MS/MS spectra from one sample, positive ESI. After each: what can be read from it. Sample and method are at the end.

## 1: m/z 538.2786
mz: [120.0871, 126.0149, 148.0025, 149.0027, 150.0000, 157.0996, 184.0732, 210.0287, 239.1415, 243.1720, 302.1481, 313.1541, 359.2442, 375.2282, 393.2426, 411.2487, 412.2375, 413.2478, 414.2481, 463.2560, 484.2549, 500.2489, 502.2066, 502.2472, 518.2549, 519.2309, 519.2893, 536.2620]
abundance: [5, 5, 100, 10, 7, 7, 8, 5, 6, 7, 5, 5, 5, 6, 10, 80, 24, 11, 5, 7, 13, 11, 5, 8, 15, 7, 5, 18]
ion: [null, "C3H5NNaO3+", null, null, null, "C12H13+", null, null, null, null, null, "C18H26NaOS+", null, null, null, null, null, null, null, null, null, null, null, null, null, null, null, null]
Annotation: [M+Na]+ of C26H45NO7S; a weak lead is Taurocholic acid, CC(CCC(=O)NCCS(=O)(=O)O)C1CCC2C3C(O)CC4CC(O)CCC4(C)C3CC(O)C12C or something close to it. Class: Steroids and steroid derivatives. Elutes at 3.9 min.
Structure candidates for C26H45NO7S [M+Na]+, most likely first: Taurocholic acid, CC(CCC(=O)NCCS(=O)(=O)O)C1CCC2C3C(O)CC4CC(O)CCC4(C)C3CC(O)C12C (0.05); taurohyocholic acid, CC(CCC(=O)NCCS(=O)(=O)O)C1CCC2C3C(O)C(O)C4CC(O)CCC4(C)C3CCC12C (0.05); CC(CCC(=O)NCCS(=O)(=O)O)C1CCC2C3CC(O)C4CC(O)CCC4(C)C3CC(O)C12C (0.05); CC(CCC(=O)NCCS(=O)(=O)O)C1CCC2C3(O)CCC4CC(O)CCC4(C)C3CC(O)C12C (0.04); something else (0.81)

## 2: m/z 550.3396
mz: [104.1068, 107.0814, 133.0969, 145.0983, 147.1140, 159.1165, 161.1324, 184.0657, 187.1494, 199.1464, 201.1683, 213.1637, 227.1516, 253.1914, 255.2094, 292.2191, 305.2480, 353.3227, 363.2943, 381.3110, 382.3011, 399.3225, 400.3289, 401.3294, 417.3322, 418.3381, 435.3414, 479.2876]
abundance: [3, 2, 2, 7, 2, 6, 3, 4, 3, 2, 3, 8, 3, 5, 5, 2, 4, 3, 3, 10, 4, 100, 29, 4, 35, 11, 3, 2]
ion: [null, null, null, "C11H13+", null, "C12H15+", null, null, null, null, null, null, null, "C19H25+", null, null, null, null, null, "C24H45OS+", null, "C24H47O2S+", null, null, "C24H49O3S+", null, null, null]
Annotation: [M+NH4]+ of C27H48O8S; probably 5b-Cyprinol sulfate, CC(CCCC(CO)COS(=O)(=O)O)C1CCC2C3C(O)CC4CC(O)CCC4(C)C3CC(O)C12C or a near isomer. Class: Steroids and steroid derivatives. Elutes at 4.8 min.

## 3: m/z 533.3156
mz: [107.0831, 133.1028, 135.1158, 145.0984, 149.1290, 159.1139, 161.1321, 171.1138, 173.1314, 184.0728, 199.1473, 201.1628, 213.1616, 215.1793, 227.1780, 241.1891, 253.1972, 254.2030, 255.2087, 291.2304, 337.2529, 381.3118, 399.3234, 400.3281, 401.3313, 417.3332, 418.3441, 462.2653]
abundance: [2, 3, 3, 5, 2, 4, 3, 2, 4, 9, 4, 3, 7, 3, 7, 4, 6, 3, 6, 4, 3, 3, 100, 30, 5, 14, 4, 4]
ion: [null, null, null, "C11H13+", null, "C12H15+", null, null, null, null, null, null, "C16H21+", null, "C17H23+", null, "C16H29S+", null, "C19H27+", null, null, null, "C24H47O2S+", null, null, "C24H49O3S+", null, null]
Annotation: [M+H]+ of C27H48O8S; a weak lead is CC(CCCC(CO)CO)C1CCC2C3C(O)CC4CC(OS(=O)(=O)O)CCC4(C)C3CC(O)C12C or something close to it. Class: Steroids and steroid derivatives. Elutes at 4.8 min.
Structure candidates for C27H48O8S [M+H]+, most likely first: 5b-Cyprinol sulfate, CC(CCCC(CO)COS(=O)(=O)O)C1CCC2C3C(O)CC4CC(O)CCC4(C)C3CC(O)C12C (0.25); CC(CCCC(CO)CO)C1CCC2C3C(O)CC4CC(OS(=O)(=O)O)CCC4(C)C3CC(O)C12C (0.09); CC(CO)C(CCC(C)C1CCC2C3C(O)CC4CC(O)CCC4(C)C3CC(O)C12C)OS(=O)(=O)O (in silico) (0.03); something else (0.63)

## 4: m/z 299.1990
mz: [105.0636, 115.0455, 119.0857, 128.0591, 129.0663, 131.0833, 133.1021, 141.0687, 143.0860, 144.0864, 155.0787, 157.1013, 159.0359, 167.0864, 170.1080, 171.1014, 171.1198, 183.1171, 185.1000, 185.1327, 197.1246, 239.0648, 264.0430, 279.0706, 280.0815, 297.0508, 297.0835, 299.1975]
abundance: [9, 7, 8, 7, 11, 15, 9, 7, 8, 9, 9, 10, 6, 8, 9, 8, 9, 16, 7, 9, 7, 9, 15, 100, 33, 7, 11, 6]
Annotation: Best ion formula, uncertain: C20H27O2+. A better scan would help confirm this. Much of the strong signal is not assigned to this ion. Elutes at 5.0 min.

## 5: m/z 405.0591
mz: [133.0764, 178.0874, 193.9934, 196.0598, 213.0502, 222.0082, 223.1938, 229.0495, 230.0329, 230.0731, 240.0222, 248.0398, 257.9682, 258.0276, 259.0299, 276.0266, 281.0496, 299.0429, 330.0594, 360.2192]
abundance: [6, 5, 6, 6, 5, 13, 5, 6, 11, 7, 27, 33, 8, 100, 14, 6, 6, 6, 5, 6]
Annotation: Ranked ion formulas (unconfirmed): C14H17N2O10S+, score 0.17. Elutes at 1.2 min.

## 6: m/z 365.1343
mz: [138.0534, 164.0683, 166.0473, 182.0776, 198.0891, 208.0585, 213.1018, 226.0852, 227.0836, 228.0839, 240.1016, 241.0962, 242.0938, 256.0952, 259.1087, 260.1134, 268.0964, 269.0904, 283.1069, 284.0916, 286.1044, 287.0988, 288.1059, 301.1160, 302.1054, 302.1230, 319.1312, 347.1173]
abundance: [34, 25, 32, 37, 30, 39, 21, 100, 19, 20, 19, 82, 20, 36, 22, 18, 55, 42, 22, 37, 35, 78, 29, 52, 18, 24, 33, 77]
ion: ["C7H8NO2+", "C9H10NO2+", "C8H8NO3+", null, "C13H12NO+", "C10H10NO4+", "C13H13N2O+", "C14H12NO2+", "C6H15N2O7+", "C10H14NO5+", "C15H14NO2+", "C14H13N2O2+", null, "C15H14NO3+", null, null, "C16H14NO3+", "C15H13N2O3+", "C16H15N2O3+", "C16H14NO4+", "C16H16NO4+", "C15H15N2O4+", "C12H18NO7+", "C16H17N2O4+", null, null, null, "C17H19N2O6+"]
Annotation: Best ion formula, uncertain: C17H21N2O7+. This ion alone may not settle the call. Elutes at 2.7 min.

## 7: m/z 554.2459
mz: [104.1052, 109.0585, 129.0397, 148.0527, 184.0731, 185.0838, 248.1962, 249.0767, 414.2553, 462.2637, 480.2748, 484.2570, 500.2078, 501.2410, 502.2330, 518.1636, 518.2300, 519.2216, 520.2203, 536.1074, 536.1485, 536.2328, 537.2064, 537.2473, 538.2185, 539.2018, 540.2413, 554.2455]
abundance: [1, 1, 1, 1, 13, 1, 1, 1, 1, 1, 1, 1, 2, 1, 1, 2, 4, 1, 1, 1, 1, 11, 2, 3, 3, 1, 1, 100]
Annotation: Mass differences fit H2O to 536.2328, 3 H2O to 500.2078. Small ions: 104.1052 C5H14NO+. Ranked ion formulas (unconfirmed): C34H36NO6+, score 0.31; C29H36N3O8+, score 0.14. Elutes at 4.2 min.

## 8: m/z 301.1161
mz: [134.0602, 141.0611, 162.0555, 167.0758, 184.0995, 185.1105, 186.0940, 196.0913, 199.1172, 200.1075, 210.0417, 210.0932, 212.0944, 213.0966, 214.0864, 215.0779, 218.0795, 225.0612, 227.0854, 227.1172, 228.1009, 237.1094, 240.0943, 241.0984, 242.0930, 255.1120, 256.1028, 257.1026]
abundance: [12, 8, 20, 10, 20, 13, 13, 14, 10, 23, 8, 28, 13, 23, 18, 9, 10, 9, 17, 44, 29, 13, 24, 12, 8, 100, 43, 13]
ion: ["C8H8NO+", null, "C9H8NO2+", null, null, null, null, null, null, "C13H14NO+", null, null, null, null, "C13H12NO2+", "C12H11N2O2+", "C12H12NO3+", null, null, "C14H15N2O+", "C14H14NO2+", null, null, null, null, "C15H15N2O2+", null, null]
Annotation: Composition C16H17N2O4+; not identified further. A better scan would help confirm this. Elutes at 3.4 min.
Structure candidates for C16H16N2O4 [M+H]+, most likely first: C=CC1=C(C)C(=CC2=NC(=O)C(CCC(=O)O)=C2C)NC1=O (0.12); CCc1cc(=O)n(C)c2c1C(=O)C1=C(NC(O)C=C1C)C2=O (0.03); something else (0.85)

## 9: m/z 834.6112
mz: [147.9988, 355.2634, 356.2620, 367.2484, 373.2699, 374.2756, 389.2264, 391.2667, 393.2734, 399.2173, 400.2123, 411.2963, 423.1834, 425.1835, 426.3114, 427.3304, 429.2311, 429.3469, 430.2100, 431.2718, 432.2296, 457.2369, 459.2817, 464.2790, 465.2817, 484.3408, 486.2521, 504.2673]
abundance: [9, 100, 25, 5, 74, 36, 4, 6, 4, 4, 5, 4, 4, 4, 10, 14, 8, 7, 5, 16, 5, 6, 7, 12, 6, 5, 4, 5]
ion: [null, "C24H35O2+", null, null, "C24H37O3+", null, null, "C20H39O7+", "C27H37O2+", null, null, null, null, null, "C31H40N+", "C32H43+", null, "C32H45+", null, null, null, null, null, "C22H42NO9+", "C26H41O7+", null, null, null]
Annotation: Best ion formula, uncertain: C48H84NO10+. Elutes at 5.0 min.

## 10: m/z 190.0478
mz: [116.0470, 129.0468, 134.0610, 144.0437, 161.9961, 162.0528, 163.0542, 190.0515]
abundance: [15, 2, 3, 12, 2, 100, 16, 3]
ion: ["C8H6N+", null, null, "C9H6NO+", null, "C9H8NO2+", null, null]
Annotation: [M+H]+ of C10H7NO3, probably Kynurenic acid, O=C(O)c1cc(=O)c2ccccc2[nH]1. Class: Quinolines and derivatives. Elutes at 1.5 min.
Structure candidates for C10H7NO3 [M+H]+, most likely first: Kynurenic acid, O=C(O)c1cc(=O)c2ccccc2[nH]1 (0.80); 8-hydroxy-2-quinolinecarboxylic acid, O=C(O)c1ccc2cccc(O)c2n1 (0.05); something else (0.15)

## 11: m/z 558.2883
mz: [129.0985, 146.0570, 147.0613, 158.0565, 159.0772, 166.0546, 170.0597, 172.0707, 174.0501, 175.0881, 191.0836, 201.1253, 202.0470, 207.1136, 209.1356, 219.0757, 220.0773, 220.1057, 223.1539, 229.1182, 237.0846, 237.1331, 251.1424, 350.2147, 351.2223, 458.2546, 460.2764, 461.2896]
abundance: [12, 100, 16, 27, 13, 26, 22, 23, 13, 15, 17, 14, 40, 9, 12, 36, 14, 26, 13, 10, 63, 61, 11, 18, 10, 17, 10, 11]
ion: [null, null, null, null, "C11H11O+", null, "C11H8NO+", null, null, null, "C15H11+", "C14H17O+", "C11H8NO3+", "C16H15+", "C9H21O5+", null, null, null, "C10H23O5+", "C15H17O2+", null, "C10H21O6+", "C18H19O+", "C16H32NO7+", null, null, null, null]
Annotation: Best ion formula, uncertain: C27H44NO11+. This ion alone may not settle the call. Elutes at 3.5 min.

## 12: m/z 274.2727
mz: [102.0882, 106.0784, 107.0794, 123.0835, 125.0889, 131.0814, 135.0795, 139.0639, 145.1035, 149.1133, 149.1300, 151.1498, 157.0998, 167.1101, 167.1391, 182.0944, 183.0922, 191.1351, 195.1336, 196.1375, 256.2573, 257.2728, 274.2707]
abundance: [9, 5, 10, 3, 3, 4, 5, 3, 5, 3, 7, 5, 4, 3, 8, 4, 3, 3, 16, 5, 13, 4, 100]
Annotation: Best ion formula, uncertain: C16H36NO2+. A better scan would help confirm this. Elutes at 4.8 min.

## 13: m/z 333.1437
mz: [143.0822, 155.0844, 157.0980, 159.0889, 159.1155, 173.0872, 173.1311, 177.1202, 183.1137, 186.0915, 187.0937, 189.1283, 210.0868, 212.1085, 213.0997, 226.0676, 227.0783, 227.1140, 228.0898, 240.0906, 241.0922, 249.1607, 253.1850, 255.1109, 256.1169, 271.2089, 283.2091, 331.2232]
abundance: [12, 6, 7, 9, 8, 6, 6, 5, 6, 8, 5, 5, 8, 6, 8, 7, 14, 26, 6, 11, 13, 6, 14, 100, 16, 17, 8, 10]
ion: [null, "C12H11+", "C12H13+", "C10H11N2+", "C12H15+", null, "C13H17+", null, "C14H15+", "C12H12NO+", "C9H15O4+", null, null, null, "C13H13N2O+", "C10H12NO5+", "C13H11N2O2+", "C14H15N2O+", null, null, null, null, null, "C15H15N2O2+", null, null, null, null]
Annotation: Best ion formula, uncertain: C17H21N2O5+. Elutes at 3.7 min.
Structure candidates for C17H20N2O5 [M+H]+, most likely first: COC(=O)C1C(c2cccc(OC)c2)c2c([nH][nH]c2=O)CC1(C)O (0.39); COC(=O)C1C(c2ccc(OC)cc2)c2c([nH][nH]c2=O)CC1(C)O (0.09); COC(=O)C1C(c2ccccc2OC)c2c([nH][nH]c2=O)CC1(C)O (0.03); something else (0.49)

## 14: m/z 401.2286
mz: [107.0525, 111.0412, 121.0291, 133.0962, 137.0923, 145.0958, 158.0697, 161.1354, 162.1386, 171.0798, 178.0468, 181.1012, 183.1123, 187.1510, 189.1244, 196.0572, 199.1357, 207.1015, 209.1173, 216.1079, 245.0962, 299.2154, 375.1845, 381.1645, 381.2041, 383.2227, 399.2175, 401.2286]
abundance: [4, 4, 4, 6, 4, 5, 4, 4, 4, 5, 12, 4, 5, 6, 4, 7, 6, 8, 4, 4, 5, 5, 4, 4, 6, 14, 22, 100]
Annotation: Best ion formula, uncertain: C22H34NaO5+. A better scan would help confirm this. Elutes at 4.8 min.

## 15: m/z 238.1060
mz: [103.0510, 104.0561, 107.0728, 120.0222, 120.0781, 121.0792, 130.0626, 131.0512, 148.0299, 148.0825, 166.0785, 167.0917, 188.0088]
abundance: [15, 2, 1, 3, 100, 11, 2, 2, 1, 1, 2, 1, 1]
ion: [null, null, null, null, "C8H10N+", null, null, null, null, null, null, null, null]
Annotation: C12H16NO4+; most likely C12H15NO4 as [M+H]+. No structure assigned. A better scan would help confirm this. Elutes at 3.0 min.
Structure candidates for C12H15NO4 [M+H]+, most likely first: N-lactoyl-phenylalanine, CC(O)C(=O)NC(Cc1ccccc1)C(=O)O (0.19); something else (0.81)

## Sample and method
Source given for the study: animalia
Acquired on: maXis
Preparation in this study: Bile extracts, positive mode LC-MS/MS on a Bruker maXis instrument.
Material: bile
Method: positive mode LC-MS/MS, maXis
Dataset: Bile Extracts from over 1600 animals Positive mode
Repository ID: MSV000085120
